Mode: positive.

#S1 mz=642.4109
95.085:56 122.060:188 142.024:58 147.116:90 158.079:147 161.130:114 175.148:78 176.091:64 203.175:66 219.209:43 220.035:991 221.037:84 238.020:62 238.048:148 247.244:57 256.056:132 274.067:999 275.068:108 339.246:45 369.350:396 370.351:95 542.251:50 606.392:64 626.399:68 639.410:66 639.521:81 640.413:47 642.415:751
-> Fragments with one fitting formula: 147.116 C11H15+, 95.085 C7H11+. Formula: undetermined. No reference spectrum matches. Retention time: 532 s.

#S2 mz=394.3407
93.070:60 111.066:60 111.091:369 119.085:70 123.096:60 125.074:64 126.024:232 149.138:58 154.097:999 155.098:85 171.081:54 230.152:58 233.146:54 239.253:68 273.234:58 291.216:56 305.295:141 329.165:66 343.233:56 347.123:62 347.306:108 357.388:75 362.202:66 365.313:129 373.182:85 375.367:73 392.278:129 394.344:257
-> Candidate ion formulas, none certain: C23H44N3O2+ (50% of fragment height). If right, neutral C23H43N3O2, [M+H]+. Under C23H44N3O2+: main product ions: 365.313 C22H41N2O2+, 347.306 C22H39N2O+, 305.295 C20H37N2+, 171.081 C12H11O+, 154.097 C7H12N3O+, 119.085 C9H11+, 111.091 C6H11N2+, 93.070 C7H9+. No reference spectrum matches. Retention time: 534 s.

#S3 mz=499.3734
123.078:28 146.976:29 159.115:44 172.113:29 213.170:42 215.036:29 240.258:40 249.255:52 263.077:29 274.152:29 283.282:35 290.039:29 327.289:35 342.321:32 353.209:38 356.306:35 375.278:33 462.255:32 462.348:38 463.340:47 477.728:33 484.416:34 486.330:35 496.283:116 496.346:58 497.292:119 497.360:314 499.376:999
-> Ion formula probably C30H52NaO4+. This scan alone may not settle the call. Retention time: 535 s.

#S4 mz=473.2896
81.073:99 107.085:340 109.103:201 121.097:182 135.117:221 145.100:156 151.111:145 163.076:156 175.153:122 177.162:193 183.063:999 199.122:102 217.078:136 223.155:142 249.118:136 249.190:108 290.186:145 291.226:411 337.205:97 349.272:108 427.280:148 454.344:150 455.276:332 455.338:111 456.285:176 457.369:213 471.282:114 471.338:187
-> Ion formula probably C28H41O6+. Much of the strong signal is not assigned to this ion. Retention time: 536 s.

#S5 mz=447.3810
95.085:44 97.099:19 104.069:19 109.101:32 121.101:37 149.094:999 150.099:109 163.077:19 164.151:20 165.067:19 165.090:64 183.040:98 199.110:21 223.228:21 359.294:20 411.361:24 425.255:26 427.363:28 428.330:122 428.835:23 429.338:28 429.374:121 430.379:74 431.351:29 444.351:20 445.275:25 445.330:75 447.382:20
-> Ion formula probably C29H51O3+. Confidence 0.80. Retention time: 543 s.
Ranked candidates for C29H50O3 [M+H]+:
13-hydroxy-alpha-tocopherol, Cc1c(C)c2c(c(C)c1O)CCC(C)(CCCC(C)CCCC(C)CCCC(C)CO)O2: 0.06
Tocopherylquinone, CC1=C(C)C(=O)C(CCC(C)(O)CCCC(C)CCCC(C)CCCC(C)C)=C(C)C1=O: 0.05
not listed: 0.89
Annotated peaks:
m/z 447.382 precursor
m/z 429.374 C29H49O2+ (H2O lost)
m/z 165.090 C10H13O2+
m/z 149.094 C10H13O+
m/z 95.085 C7H11+

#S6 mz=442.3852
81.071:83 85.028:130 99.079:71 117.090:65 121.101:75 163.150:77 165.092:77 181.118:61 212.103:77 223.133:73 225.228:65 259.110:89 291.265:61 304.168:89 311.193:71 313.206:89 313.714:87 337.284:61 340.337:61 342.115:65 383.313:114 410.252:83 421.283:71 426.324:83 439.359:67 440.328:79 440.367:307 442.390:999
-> Ion formula probably C26H52NO4+. This scan alone may not settle the call. Retention time: 548 s.

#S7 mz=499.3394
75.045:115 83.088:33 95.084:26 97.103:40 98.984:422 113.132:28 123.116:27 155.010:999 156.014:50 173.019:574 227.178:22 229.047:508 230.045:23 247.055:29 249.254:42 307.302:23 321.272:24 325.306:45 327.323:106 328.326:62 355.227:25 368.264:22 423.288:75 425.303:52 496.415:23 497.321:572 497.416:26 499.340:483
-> Tentatively the lipid LPG O-18:0 (C24H51O8P, [M+H]+). Confidence 0.60. Retention time: 549 s.
Annotated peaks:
m/z 499.340 precursor
m/z 425.303 C21H46O6P+ (C3H6O2 lost)
m/z 423.288 C21H44O6P+ (C3H8O2 lost)
m/z 327.323 C21H43O2+ (C3H9O6P lost)
m/z 173.019 C3H10O6P+
m/z 155.010 C3H8O5P+
m/z 98.984 H4O4P+
m/z 75.045 C3H7O2+

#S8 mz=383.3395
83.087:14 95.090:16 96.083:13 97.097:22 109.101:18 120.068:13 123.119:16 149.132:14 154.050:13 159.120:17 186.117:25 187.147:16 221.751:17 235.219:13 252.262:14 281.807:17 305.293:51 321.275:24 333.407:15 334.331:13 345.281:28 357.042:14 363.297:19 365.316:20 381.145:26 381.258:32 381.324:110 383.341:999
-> Mass differences fit C6H6 to 305.293. Fragments with one fitting formula: 109.101 C8H13+. Formula: undetermined. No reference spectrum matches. Retention time: 551 s.

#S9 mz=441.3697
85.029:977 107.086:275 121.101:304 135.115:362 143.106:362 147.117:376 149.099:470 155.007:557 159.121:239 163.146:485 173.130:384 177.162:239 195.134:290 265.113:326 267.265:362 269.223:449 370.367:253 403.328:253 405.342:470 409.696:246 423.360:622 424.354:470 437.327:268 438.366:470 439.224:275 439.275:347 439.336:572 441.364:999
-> Mass differences fit H2O to 423.360. Fragments with one fitting formula: 147.117 C11H15+, 121.101 C9H13+, 85.029 C4H5O2+. Formula: undetermined. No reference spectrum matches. Retention time: 563 s.

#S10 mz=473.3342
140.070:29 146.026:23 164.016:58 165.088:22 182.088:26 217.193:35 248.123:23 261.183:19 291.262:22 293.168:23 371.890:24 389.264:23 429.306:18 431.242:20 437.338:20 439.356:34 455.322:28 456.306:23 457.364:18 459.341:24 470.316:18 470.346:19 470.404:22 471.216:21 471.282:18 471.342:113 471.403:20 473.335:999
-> Mass differences fit NH3 to 456.306, H2O to 455.322. Formula: undetermined. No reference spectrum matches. Retention time: 566 s.

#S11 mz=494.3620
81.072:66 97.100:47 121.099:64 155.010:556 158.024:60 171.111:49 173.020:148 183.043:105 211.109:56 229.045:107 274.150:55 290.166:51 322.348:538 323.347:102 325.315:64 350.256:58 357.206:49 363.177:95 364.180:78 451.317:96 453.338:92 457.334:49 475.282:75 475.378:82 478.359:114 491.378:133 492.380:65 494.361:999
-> Tentatively the lipid LPE O-20:1 (C25H52NO6P, [M+H]+). This scan alone may not settle the call. Confidence 0.64. Retention time: 571 s.
Annotated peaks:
m/z 494.361 precursor
m/z 451.317 C23H48O6P+ (C2H5N lost)
m/z 322.348 C22H44N+ (C3H9O6P lost)
m/z 211.109 C8H20O4P+
m/z 173.020 C3H10O6P+
m/z 155.010 C3H8O5P+
m/z 97.100 C7H13+

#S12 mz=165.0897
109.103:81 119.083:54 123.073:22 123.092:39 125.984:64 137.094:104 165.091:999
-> Ion formula probably C10H13O2+. May be an in-source fragment. Retention time: 582 s.

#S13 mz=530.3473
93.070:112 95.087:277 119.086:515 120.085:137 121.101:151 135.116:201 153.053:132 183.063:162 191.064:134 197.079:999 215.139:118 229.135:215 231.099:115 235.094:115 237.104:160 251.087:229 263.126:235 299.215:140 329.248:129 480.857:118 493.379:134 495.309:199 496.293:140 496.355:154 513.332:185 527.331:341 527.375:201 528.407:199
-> Mass differences fit H2O + NH3 to 495.309. Fragments with one fitting formula: 135.116 C10H15+, 121.101 C9H13+, 119.086 C9H11+, 93.070 C7H9+. Formula: undetermined. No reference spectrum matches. Retention time: 598 s.

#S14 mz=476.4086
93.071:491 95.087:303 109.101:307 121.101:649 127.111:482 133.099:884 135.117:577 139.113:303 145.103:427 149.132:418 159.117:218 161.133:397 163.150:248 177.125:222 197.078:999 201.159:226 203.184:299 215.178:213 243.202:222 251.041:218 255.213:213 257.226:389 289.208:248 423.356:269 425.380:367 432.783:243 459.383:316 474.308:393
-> Ion formula probably C30H54NO3+. This scan alone may not settle the call. Retention time: 600 s.

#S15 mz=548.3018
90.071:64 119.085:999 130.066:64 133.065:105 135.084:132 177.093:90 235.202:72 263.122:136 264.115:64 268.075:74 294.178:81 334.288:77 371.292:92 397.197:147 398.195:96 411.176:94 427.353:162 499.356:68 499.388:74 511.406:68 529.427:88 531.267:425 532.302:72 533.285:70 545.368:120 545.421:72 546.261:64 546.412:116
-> Fragments with one fitting formula: 130.066 C9H8N+, 119.085 C9H11+. Formula: undetermined. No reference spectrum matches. Retention time: 600 s.

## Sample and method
Species: Mus musculus
Acquired on: maXis
Study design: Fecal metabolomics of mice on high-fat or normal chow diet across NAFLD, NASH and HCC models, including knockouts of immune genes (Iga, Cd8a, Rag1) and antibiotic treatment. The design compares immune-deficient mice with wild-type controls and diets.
Strain: FVB
Health: FVB, NASH driven HCC
Antibiotics: none
Method: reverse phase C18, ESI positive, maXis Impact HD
Time: 5 months
Treatment: high-fat diet
Material: feces
Extract: ethanol-water (9:1)
Dataset: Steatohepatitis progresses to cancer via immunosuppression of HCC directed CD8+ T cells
